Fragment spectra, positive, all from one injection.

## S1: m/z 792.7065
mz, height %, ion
491.3942, 4, 
493.4475, 70, 
495.4514, 100, 
519.4668, 76, C33H61NO3+•
521.4619, 74, 
523.4702, 5, C33H63O4+
547.4830, 75, 
549.4883, 40, C35H65O4+
575.5136, 51, 
577.5223, 18, 
603.5427, 15, 
775.6351, 24, 
-> Composition C49H94NO6+; not identified further. Likely class: Glycerolipids. (p = 0.95). RT = 26.5 min

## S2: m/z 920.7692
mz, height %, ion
311.2474, 5, 
573.5330, 17, 
575.4809, 100, C40H63O2+
599.4947, 11, 
601.4996, 15, C42H65O2+
621.4937, 7, 
623.5030, 9, C41H67O4+
625.5352, 6, 
647.4969, 15, 
649.5547, 5, C44H73O3+
885.7134, 4, 
903.7323, 45, 
-> Best ion formula, uncertain: C59H102NO6+. RT = 26.7 min

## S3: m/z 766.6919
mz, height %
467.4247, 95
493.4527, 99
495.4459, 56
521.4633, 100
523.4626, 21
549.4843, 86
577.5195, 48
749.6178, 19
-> Composition C47H92NO6+; not identified further. RT = 26.4 min

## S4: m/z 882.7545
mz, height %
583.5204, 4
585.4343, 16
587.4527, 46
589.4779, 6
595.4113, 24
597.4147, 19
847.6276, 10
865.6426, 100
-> Best ion formula, uncertain: C56H100NO6+. Some main peaks are unassigned, so the spectrum may be mixed. RT = 26.5 min

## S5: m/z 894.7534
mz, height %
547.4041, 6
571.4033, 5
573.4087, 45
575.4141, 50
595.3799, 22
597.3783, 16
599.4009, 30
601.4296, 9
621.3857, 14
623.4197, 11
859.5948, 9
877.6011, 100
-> Best ion formula, uncertain: C57H100NO6+. Some main peaks are unassigned, so the spectrum may be mixed. RT = 26.5 min

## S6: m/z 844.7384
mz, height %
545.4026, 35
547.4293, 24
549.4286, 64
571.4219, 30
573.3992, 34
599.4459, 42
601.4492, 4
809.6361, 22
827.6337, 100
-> Best ion formula, uncertain: C53H98NO6+. Some main peaks are unassigned, so the spectrum may be mixed. RT = 26.6 min

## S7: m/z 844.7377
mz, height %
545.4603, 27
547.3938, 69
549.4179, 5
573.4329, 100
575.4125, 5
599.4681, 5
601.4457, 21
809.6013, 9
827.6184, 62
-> Best ion formula, uncertain: C53H98NO6+. Some main peaks are unassigned, so the spectrum may be mixed. RT = 26.5 min

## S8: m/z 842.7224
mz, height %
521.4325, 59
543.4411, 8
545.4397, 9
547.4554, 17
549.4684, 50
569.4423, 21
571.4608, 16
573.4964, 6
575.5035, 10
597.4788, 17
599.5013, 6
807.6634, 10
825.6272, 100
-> Best ion formula, uncertain: C53H96NO6+. Some main peaks are unassigned, so the spectrum may be mixed. RT = 26.4 min

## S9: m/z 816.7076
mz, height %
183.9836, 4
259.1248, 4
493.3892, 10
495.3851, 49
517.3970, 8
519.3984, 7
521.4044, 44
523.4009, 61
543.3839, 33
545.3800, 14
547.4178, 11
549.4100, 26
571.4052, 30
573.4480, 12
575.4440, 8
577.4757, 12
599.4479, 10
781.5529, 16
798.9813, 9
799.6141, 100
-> Best ion formula, uncertain: C51H94NO6+. Some main peaks are unassigned, so the spectrum may be mixed. RT = 26.3 min

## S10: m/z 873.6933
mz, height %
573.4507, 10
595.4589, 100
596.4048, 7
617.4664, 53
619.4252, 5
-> Composition C55H94NaO6+; not identified further. A better scan would help confirm this. Some main peaks are unassigned, so the spectrum may be mixed. RT = 26.3 min

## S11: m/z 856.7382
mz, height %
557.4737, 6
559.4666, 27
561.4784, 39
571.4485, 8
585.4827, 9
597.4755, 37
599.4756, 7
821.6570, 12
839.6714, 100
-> Best ion formula, uncertain: C54H98NO6+. Some main peaks are unassigned, so the spectrum may be mixed. RT = 26.4 min

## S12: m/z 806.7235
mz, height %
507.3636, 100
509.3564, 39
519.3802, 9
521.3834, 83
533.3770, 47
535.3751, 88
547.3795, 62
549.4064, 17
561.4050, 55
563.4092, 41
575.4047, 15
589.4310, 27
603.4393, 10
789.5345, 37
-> Composition C50H96NO6+; not identified further. A better scan would help confirm this. Some main peaks are unassigned, so the spectrum may be mixed. RT = 26.7 min

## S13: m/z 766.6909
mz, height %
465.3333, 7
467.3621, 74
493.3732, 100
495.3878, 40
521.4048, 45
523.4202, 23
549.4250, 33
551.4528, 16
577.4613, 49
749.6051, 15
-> Composition C47H92NO6+; not identified further. A better scan would help confirm this. Some main peaks are unassigned, so the spectrum may be mixed. RT = 26.6 min

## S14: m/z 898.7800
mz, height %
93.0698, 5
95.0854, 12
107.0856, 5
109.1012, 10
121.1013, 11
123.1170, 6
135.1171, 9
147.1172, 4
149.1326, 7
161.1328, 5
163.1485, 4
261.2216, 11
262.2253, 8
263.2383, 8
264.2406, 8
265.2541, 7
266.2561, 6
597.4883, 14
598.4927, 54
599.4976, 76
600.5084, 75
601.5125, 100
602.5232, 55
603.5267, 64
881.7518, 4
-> Best ion formula, uncertain: C57H102NO6+. The selected precursor is its M+2 isotope peak. RT = 26.7 min

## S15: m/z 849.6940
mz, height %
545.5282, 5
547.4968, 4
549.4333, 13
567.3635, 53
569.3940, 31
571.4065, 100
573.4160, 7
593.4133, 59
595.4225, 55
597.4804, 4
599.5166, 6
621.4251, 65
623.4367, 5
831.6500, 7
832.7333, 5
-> Composition C53H94NaO6+; not identified further. A better scan would help confirm this. RT = 26.6 min

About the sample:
Species: Homo sapiens
MS platform: LTQ Velos ETD
Method: LC-MS/MS lipidomics positive mode
Clinical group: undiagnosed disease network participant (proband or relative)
Material: blood plasma
Project: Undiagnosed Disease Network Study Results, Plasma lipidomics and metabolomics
